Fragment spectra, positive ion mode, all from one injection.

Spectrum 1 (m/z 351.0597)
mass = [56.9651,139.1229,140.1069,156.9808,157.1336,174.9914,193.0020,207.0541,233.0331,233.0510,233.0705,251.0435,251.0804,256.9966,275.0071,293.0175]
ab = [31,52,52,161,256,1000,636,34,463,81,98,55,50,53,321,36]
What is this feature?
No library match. Candidate ion formulas, none certain: C10H15N4O8S+ (score 0.11, explains 90%). Small ions: 140.1069 C8H14NO+, 139.1229 C8H15N2+. tR 0.4 min.

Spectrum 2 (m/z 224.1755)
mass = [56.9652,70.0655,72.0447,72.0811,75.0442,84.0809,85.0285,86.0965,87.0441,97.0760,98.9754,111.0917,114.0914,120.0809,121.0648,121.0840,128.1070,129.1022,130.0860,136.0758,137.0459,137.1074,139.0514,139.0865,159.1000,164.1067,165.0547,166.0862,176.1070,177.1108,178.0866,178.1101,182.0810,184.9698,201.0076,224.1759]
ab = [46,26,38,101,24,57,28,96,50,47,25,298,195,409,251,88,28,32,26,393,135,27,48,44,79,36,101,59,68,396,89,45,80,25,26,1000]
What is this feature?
Composition C12H22N3O+; not identified further. This scan alone may not settle the call. tR 0.6 min.
Peak assignments: m/z 70.0655 C4H8N+; m/z 72.0447 C3H6NO+; m/z 72.0811 C4H10N+; m/z 84.0809 C5H10N+; m/z 86.0965 C5H12N+; m/z 97.0760 C5H9N2+; m/z 111.0917 C6H11N2+; m/z 114.0914 C6H12NO+; m/z 120.0809 C8H10N+; m/z 121.0648 C8H9O+; m/z 128.1070 C7H14NO+ loss of C5H8N2; m/z 129.1022 C6H13N2O+ loss of C6H9N; m/z 136.0758 C8H10NO+ loss of C4H12N2; m/z 137.1074 C8H13N2+ loss of C4H9NO; m/z 139.0865 C7H11N2O+ loss of C5H11N; m/z 164.1067 C10H14NO+ loss of C2H8N2; m/z 178.1101 C10H14N2O+•; m/z 224.1759 C12H22N3O+ precursor

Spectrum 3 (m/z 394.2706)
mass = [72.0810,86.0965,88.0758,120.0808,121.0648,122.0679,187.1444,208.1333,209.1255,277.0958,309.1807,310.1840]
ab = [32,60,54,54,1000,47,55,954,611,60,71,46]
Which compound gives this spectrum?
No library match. Candidate ion formulas, none certain: C19H41NO5P+ (score 0.14, explains 71%). Small ions: 121.0648 C8H9O+, 120.0808 C8H10N+, 88.0758 C4H10NO+, 86.0965 C5H12N+. tR 0.6 min.

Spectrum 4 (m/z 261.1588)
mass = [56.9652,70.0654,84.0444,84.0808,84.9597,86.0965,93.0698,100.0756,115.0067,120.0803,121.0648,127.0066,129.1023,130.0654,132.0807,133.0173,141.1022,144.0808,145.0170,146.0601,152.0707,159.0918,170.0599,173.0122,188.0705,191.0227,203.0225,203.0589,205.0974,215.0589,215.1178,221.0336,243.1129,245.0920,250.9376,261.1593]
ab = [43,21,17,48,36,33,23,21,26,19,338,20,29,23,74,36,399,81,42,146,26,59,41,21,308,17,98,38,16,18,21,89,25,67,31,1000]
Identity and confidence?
C15H21N2O2+; most likely C15H20N2O2 as [M+H]+. No structure assigned. tR 1.3 min.
Peak assignments: m/z 70.0654 C4H8N+; m/z 84.0444 C4H6NO+; m/z 84.0808 C5H10N+; m/z 86.0965 C5H12N+; m/z 93.0698 C7H9+; m/z 100.0756 C5H10NO+; m/z 120.0803 C8H10N+; m/z 121.0648 C8H9O+; m/z 129.1023 C6H13N2O+; m/z 130.0654 C9H8N+; m/z 132.0807 C9H10N+; m/z 141.1022 C7H13N2O+; m/z 144.0808 C10H10N+; m/z 146.0601 C9H8NO+; m/z 152.0707 C8H10NO2+; m/z 159.0918 C10H11N2+; m/z 188.0705 C11H10NO2+ loss of C4H11N; m/z 215.1178 C13H15N2O+ loss of C2H6O; m/z 261.1593 C15H21N2O2+ precursor

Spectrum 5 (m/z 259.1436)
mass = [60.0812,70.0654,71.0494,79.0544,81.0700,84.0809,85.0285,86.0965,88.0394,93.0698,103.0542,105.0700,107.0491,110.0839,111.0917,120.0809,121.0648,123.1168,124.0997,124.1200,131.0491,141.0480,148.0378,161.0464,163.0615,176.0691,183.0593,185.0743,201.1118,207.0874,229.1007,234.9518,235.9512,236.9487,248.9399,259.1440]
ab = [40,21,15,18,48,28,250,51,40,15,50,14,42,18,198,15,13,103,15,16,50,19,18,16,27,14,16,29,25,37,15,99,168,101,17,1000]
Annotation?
Tentative composition C15H19N2O2+. tR 2.8 min.
Peak assignments: m/z 60.0812 C3H10N+; m/z 70.0654 C4H8N+; m/z 71.0494 C4H7O+; m/z 79.0544 C6H7+; m/z 81.0700 C6H9+; m/z 84.0809 C5H10N+; m/z 85.0285 C4H5O2+; m/z 86.0965 C5H12N+; m/z 88.0394 C3H6NO2+; m/z 93.0698 C7H9+; m/z 103.0542 C8H7+; m/z 105.0700 C8H9+; m/z 107.0491 C7H7O+; m/z 111.0917 C6H11N2+; m/z 120.0809 C8H10N+; m/z 121.0648 C8H9O+; m/z 123.1168 C9H15+; m/z 131.0491 C9H7O+; m/z 259.1440 C15H19N2O2+ precursor

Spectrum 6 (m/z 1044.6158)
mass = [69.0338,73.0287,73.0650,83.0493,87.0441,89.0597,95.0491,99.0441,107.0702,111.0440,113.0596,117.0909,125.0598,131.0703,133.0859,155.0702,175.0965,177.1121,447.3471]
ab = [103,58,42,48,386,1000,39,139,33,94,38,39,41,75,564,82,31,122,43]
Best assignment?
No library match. No formula scored well. Small ions: 155.0702 C8H11O3+, 131.0703 C6H11O3+, 111.0440 C6H7O2+, 99.0441 C5H7O2+, 89.0597 C4H9O2+, 87.0441 C4H7O2+, 73.0287 C3H5O2+, 69.0338 C4H5O+. tR 3.6 min.

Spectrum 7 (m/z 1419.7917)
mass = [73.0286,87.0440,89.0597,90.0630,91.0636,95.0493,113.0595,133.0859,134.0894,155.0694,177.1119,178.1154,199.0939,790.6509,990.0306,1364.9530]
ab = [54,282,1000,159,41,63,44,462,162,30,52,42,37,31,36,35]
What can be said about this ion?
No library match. No formula scored well. Small ions: 95.0493 C6H7O+, 89.0597 C4H9O2+, 87.0440 C4H7O2+, 73.0286 C3H5O2+. tR 3.7 min.

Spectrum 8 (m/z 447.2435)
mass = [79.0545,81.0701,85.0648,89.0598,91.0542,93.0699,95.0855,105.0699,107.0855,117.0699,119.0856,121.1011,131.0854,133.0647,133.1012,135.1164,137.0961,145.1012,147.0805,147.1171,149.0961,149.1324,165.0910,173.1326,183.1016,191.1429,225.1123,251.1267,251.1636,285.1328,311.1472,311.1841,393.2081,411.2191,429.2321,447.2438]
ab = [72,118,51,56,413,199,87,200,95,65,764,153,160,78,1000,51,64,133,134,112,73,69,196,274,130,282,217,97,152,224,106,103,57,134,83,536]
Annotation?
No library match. Candidate ion formulas, none certain: C19H35N4O8+ (score 0.23, explains 96%). Small ions: 173.1326 C13H17+, 149.1324 C11H17+, 149.0961 C10H13O+, 147.1171 C11H15+, 145.1012 C11H13+, 137.0961 C9H13O+, 135.1164 C10H15+, 131.0854 C10H11+, 121.1011 C9H13+, 119.0856 C9H11+, 117.0699 C9H9+, 107.0855 C8H11+, 105.0699 C8H9+, 95.0855 C7H11+, 93.0699 C7H9+, 91.0542 C7H7+, 89.0598 C4H9O2+, 85.0648 C5H9O+, 81.0701 C6H9+, 79.0545 C6H7+. tR 5.0 min.

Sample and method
Species: Homo sapiens
Mass spectrometer: Q Exactive
Study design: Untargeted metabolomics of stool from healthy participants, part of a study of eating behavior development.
Method: C18 RP-UHPLC, Q Exactive, positive mode
Clinical group: healthy
Material: stool
Extract: ethanol-water (9:1)
Data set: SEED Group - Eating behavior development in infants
